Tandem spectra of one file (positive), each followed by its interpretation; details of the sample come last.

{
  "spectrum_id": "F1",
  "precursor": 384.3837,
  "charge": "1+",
  "peak_list": [[57.0697, 14, "C4H9+"], [59.0490, 6, "C3H7O+"], [62.0010, 3], [67.0542, 4], [71.0854, 6, "C5H11+"], [72.0805, 13, "C4H10N+"], [81.0696, 7, "C6H9+"], [87.0438, 8, "C4H7O2+"], [91.0572, 4], [95.0853, 5, "C7H11+"], [100.1118, 100, "C6H14N+"], [107.0855, 4, "C8H11+"], [109.1009, 7, "C8H13+"], [118.1224, 16, "C6H16NO+"], [134.9421, 3], [241.9458, 4], [257.0225, 4], [311.2943, 42, "C20H39O2+ (loss of C4H11N)"], [361.0253, 5], [384.3829, 46, "C24H50NO2+ (precursor)"]]
}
[M+H]+ of C24H49NO2; a weak lead is Diethylaminoethyl stearate, CCCCCCCCCCCCCCCCCC(=O)OCCN(CC)CC or something close to it. Class: Fatty Acyls. Estimated probability 0.55. Retention 1.6 min. Collision energy 35.
Chance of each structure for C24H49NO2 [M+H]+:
55% Diethylaminoethyl stearate, CCCCCCCCCCCCCCCCCC(=O)OCCN(CC)CC
45% something else

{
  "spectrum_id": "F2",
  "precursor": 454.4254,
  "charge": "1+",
  "peak_list": [[57.0696, 48, "C4H9+"], [59.0604, 5], [61.0574, 5], [69.0696, 6, "C5H9+"], [71.0853, 30, "C5H11+"], [79.9679, 4], [81.0697, 9, "C6H9+"], [85.1009, 22, "C6H13+"], [93.0697, 11, "C7H9+"], [97.1009, 6, "C7H13+"], [99.0437, 5, "C5H7O2+"], [101.0596, 5, "C5H9O2+"], [113.0484, 5], [113.0594, 5, "C6H9O2+"], [121.1007, 14, "C9H13+"], [138.1274, 76, "C9H16N+"], [166.1223, 62, "C10H16NO+"], [184.1328, 100, "C10H18NO2+"], [239.1476, 5], [268.2992, 9, "C18H38N+"], [270.3149, 46, "C18H40N+"], [296.1941, 5], [302.9865, 5], [371.2355, 5], [436.4138, 54, "C28H54NO2+ (loss of H2O)"], [437.4150, 5], [454.4241, 10, "C28H56NO3+ (precursor)"]]
}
[M+H]+ of C28H55NO3; probably 10-(octadecylamino)-10-oxodecanoic acid, CCCCCCCCCCCCCCCCCCNC(=O)CCCCCCCCC(=O)O or a near isomer. Class: Fatty Acyls. Estimated probability 0.73. Retention 1.6 min. Collision energy 35.
Chance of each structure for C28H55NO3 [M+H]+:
73% 10-(octadecylamino)-10-oxodecanoic acid, CCCCCCCCCCCCCCCCCCNC(=O)CCCCCCCCC(=O)O
27% something else

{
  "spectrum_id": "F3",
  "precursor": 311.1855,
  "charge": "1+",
  "peak_list": [[53.0355, 6], [55.0176, 5, "C3H3O+"], [55.0540, 15, "C4H7+"], [57.0696, 33, "C4H9+"], [69.0697, 7, "C5H9+"], [81.0697, 6, "C6H9+"], [82.8809, 4], [83.0852, 15, "C6H11+"], [89.0594, 5], [93.0696, 7, "C7H9+"], [95.0853, 11, "C7H11+"], [97.0645, 6, "C6H9O+"], [100.1118, 100], [105.0695, 6, "C8H9+"], [107.0852, 10, "C8H11+"], [109.1008, 8, "C8H13+"], [111.0437, 19, "C6H7O2+"], [121.1006, 5, "C9H13+"], [125.0589, 6, "C7H9O2+"], [135.1169, 5, "C10H15+"], [153.0544, 8, "C8H9O3+"], [166.1586, 10], [181.0490, 5, "C9H9O4+"], [191.1065, 8, "C12H15O2+"], [193.8366, 7], [209.1168, 50, "C12H17O3+"], [237.1118, 32, "C13H17O4+ (loss of C4H10O)"], [255.1221, 5, "C13H19O5+ (loss of C4H8)"], [293.2586, 6]]
}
Ion formula probably C17H27O5+. This spectrum alone may not be enough to confirm it. Estimated probability 0.75. Retention 1.6 min. Collision energy 35.

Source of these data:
Source: Homo sapiens
MS platform: Thermo Orbitrap Fusion Lumos Tribrid
Sample: method: HILIC positive mode; treatment: rapamycin (mTOR inhibitor); health: leukemia, short-term responder to CD19 CAR T therapy; material: CAR-T cells; outcome: Short term responders
Title: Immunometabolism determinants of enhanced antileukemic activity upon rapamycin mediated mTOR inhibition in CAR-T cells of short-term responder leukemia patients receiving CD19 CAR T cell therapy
